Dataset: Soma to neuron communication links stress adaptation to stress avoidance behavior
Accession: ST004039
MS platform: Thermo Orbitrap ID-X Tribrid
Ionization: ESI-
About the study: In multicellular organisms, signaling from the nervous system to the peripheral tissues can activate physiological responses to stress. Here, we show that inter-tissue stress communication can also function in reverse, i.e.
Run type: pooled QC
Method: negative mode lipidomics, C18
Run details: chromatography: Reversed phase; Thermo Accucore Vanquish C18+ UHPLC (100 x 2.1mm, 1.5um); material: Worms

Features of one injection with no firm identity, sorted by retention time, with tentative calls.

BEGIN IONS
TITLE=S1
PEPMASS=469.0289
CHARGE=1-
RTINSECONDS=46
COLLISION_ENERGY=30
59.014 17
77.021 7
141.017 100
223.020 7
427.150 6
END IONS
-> Probably not a sample metabolite as such: salt cluster ion, C12H18O12Na5-.

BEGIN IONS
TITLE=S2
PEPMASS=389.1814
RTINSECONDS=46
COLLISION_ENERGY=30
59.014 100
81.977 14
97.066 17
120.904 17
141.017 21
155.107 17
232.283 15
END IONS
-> The ion is C18H29O9-. This scan alone may not settle the call. The spectrum may be mixed.
Fragment ions: 59.014 = C2H3O2-; 97.066 = C6H9O-; 155.107 = C9H15O2-

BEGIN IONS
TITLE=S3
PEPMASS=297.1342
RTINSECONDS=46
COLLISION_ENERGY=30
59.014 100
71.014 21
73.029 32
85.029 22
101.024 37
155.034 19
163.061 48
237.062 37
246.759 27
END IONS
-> The ion is C15H21O6-. This scan alone may not settle the call. The spectrum may be mixed.
Fragment ions: 59.014 = C2H3O2-; 71.014 = C3H3O2-; 73.029 = C3H5O2-; 85.029 = C4H5O2-; 101.024 = C4H5O3-; 163.061 = C6H11O5-

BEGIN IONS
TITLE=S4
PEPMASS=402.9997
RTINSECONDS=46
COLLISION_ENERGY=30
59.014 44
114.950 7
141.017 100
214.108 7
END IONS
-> Probably not a sample metabolite as such: salt cluster ion, C8H15O12PNa3-. This scan alone may not settle the call. The spectrum may be mixed.

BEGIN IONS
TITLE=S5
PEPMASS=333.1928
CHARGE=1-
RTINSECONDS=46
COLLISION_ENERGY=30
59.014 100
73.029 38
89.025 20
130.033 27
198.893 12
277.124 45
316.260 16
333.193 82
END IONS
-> Tentative composition C16H29O7-. This scan alone may not settle the call. The spectrum may be mixed.
Fragment ions: 59.014 = C2H3O2-; 73.029 = C3H5O2-; 89.025 = C3H5O3-; 333.193 = C16H29O7- (precursor)

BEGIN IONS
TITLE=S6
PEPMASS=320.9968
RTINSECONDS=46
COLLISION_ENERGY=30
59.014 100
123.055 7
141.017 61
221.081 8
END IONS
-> Probably not a sample metabolite as such: salt cluster ion, C6H12O10PNa2-. This scan alone may not settle the call. The spectrum may be mixed.

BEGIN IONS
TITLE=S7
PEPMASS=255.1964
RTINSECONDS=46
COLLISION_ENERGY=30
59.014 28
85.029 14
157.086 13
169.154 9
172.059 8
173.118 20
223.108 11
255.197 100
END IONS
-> Tentative composition C15H27O3-. The spectrum may be mixed.
Ranked candidates for C15H28O3 [M-H]-: CC1CCC(CCCC(C)(O)CC(=O)O)C1(C)C, p=10%; something else, p=90%
Fragment ions: 59.014 = C2H3O2-; 85.029 = C4H5O2-; 157.086 = C8H13O3- (loss of C7H14); 173.118 = C9H17O3- (loss of C6H10); 255.197 = C15H27O3- (precursor)

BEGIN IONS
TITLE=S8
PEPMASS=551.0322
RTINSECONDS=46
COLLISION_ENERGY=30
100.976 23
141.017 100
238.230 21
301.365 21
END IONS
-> Probably not a sample metabolite as such: salt cluster ion, C14H21O14Na6-. This scan alone may not settle the call. The spectrum may be mixed.

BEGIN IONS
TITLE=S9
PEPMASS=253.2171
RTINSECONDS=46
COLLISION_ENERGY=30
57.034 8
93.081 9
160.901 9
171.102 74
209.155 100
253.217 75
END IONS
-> Ion C16H29O2-, likely [M-H]- of C16H30O2; structure open. The spectrum may be mixed.
Fragment ions: 57.034 = C3H5O-; 209.155 = C13H21O2- (loss of C3H8); 253.217 = C16H29O2- (precursor)

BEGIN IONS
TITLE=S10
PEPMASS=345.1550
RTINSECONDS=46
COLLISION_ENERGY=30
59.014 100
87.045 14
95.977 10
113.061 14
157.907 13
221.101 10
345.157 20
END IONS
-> Tentative composition C16H25O8-. The spectrum may be mixed.
Fragment ions: 59.014 = C2H3O2-; 87.045 = C4H7O2-; 113.061 = C6H9O2-; 345.157 = C16H25O8- (precursor)

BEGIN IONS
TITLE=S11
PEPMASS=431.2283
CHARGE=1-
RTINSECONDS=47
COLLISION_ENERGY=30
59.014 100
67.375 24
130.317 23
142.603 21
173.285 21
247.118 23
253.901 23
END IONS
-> The ion is C21H35O9-. This scan alone may not settle the call.
Fragment ions: 59.014 = C2H3O2-; 247.118 = C11H19O6-

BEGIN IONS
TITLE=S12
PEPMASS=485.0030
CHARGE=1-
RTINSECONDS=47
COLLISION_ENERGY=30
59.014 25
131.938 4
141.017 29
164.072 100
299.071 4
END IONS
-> Probably not a sample metabolite as such: salt cluster ion, C10H18O14PNa4-. The spectrum may be mixed.

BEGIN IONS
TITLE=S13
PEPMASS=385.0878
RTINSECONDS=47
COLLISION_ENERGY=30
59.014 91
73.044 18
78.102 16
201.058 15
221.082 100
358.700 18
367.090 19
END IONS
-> Ranked ion formulas (unconfirmed): C15H17N2O10- (58% of fragment height); C24H14FO4- (49% of fragment height). The spectrum may be mixed.

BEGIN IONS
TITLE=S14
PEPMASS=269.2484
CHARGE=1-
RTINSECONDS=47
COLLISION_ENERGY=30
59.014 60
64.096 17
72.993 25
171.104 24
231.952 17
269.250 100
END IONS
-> Tentative composition C17H33O2-. The spectrum may be mixed.

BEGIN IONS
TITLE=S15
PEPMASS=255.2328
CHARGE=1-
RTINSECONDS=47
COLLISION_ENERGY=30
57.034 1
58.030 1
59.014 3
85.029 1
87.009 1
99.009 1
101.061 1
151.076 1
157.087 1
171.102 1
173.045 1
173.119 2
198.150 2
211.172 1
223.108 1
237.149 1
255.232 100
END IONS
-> Ion C16H31O2-, likely [M-H]- of C16H32O2; structure open.

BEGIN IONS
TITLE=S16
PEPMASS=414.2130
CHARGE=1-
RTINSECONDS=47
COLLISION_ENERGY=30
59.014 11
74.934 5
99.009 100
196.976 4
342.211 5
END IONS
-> Ranked ion formulas (unconfirmed): C20H32NO8- (67% of fragment height). Under C20H32NO8-: fragments: 99.009 C4H3O3-, 59.014 C2H3O2-.

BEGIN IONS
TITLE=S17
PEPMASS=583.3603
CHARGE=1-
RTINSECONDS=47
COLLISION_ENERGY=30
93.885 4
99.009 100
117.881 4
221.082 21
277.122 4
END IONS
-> Ranked ion formulas (unconfirmed): C28H56O10P- (63% of fragment height). If right, neutral C28H57O10P, [M-H]-. Under C28H56O10P-: fragment formulas: 277.122 C12H22O5P-, 221.082 C12H13O4-, 99.009 C4H3O3-.

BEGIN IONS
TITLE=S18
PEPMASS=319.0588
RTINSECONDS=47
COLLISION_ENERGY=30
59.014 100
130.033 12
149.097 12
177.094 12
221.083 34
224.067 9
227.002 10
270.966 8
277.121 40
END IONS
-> Losses from the precursor: H3PO4 to 221.083. The spectrum may be mixed.

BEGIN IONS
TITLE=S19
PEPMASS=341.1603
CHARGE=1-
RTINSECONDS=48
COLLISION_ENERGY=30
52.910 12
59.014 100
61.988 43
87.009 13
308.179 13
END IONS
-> Tentative composition C17H25O7-. The spectrum may be mixed.
Fragment ions: 59.014 = C2H3O2-; 87.009 = C3H3O3-

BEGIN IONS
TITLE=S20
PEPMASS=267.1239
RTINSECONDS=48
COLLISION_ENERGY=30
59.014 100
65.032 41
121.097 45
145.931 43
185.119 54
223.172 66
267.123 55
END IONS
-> Tentative composition C14H19O5-. Another ion of the same compound would help confirm this. The spectrum may be mixed.

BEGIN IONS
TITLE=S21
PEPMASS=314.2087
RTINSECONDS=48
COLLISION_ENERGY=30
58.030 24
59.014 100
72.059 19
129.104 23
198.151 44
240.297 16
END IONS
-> Tentative composition C15H28N3O4-. This scan alone may not settle the call. The spectrum may be mixed.
Fragment ions: 58.030 = C2H4NO-; 59.014 = C2H3O2-; 129.104 = C6H13N2O-; 198.151 = C11H20NO2-

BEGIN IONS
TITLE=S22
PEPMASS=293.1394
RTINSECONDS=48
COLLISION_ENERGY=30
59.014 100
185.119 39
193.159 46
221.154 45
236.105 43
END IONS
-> Tentative composition C16H21O5-. The spectrum may be mixed.
Fragment ions: 59.014 = C2H3O2-; 185.119 = C10H17O3-; 193.159 = C13H21O- (loss of C3O4); 221.154 = C14H21O2- (loss of C2O3); 236.105 = C13H16O4-•

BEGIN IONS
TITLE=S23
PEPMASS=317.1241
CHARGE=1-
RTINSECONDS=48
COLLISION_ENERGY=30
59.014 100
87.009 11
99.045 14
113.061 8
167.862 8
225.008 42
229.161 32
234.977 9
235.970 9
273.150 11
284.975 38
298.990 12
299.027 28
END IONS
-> The ion is C14H21O8-. This scan alone may not settle the call. Much of the strong signal is not assigned to this ion. The spectrum may be mixed.

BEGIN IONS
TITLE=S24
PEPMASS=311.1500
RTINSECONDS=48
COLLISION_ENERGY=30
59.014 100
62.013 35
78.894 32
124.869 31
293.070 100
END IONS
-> Tentative composition C16H23O6-. Another ion of the same compound would help confirm this. The spectrum may be mixed.

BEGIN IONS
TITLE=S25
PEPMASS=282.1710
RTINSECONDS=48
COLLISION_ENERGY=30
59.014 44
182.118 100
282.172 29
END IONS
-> Tentative composition C15H24NO4-. This scan alone may not settle the call. The spectrum may be mixed.
Fragment ions: 59.014 = C2H3O2-; 182.118 = C10H16NO2-; 282.172 = C15H24NO4- (precursor)
